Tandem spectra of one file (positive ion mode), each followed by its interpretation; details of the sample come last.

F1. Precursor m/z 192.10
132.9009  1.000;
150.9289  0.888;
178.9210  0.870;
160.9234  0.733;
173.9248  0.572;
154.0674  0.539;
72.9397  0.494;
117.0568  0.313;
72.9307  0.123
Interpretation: Reads as inorganic or metal-containing ion. A better scan would help confirm this. The spectrum may be mixed. It comes off at 387 s.

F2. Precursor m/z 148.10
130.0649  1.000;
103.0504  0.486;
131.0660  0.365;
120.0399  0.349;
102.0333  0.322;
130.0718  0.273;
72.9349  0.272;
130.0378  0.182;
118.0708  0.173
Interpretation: Reads as inorganic or metal-containing ion. A better scan would help confirm this. It comes off at 387 s.

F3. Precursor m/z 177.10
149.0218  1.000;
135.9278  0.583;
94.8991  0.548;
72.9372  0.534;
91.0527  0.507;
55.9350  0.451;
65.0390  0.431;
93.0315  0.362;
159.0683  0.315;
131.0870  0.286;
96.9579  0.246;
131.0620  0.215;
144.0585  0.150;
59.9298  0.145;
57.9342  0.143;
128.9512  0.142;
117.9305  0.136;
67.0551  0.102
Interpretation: Reads as inorganic or metal-containing ion. A better scan would help confirm this. It comes off at 387 s.

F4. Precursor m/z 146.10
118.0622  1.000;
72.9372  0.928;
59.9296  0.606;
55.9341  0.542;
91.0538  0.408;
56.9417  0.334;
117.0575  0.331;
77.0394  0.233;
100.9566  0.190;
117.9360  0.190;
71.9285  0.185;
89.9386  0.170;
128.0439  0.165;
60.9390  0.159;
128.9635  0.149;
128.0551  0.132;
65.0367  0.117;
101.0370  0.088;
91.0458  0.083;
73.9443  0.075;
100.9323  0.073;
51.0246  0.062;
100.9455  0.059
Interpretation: Reads as inorganic or metal-containing ion. A better scan would help confirm this. It comes off at 387 s.

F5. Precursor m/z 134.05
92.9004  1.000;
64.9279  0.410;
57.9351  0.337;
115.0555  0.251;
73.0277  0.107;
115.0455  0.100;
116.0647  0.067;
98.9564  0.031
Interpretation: Reads as inorganic or metal-containing ion. A better scan would help confirm this. It comes off at 387 s.

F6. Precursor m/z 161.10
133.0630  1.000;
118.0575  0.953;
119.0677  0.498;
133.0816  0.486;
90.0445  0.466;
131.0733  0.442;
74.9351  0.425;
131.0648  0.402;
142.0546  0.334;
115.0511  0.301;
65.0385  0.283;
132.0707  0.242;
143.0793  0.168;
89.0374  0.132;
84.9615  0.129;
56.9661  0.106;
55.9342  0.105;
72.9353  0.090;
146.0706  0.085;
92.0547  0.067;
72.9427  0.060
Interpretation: Reads as inorganic or metal-containing ion. A better scan would help confirm this. It comes off at 387 s.

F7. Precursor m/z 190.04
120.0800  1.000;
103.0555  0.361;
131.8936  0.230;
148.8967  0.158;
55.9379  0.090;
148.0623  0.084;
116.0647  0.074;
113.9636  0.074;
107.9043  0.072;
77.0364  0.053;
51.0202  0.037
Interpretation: Reads as inorganic or metal-containing ion. A better scan would help confirm this. It comes off at 386 s.

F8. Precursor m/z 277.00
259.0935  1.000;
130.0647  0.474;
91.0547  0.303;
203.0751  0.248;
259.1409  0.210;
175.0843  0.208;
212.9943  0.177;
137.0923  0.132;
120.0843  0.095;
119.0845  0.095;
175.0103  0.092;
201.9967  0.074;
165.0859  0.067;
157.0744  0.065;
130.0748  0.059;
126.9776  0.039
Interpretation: Reads as inorganic or metal-containing ion. A better scan would help confirm this. It comes off at 388 s.

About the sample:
Sample origin: Mus musculus
MS platform: ABI Sciex 5600 TripleTOF
This injection: material: serum; treatment: none (chow diet); genotype: wild type; chromatography: Reversed phase; ACQUITY UPLC BEH C18 (100 x 2.1mm,1.7um)
Title: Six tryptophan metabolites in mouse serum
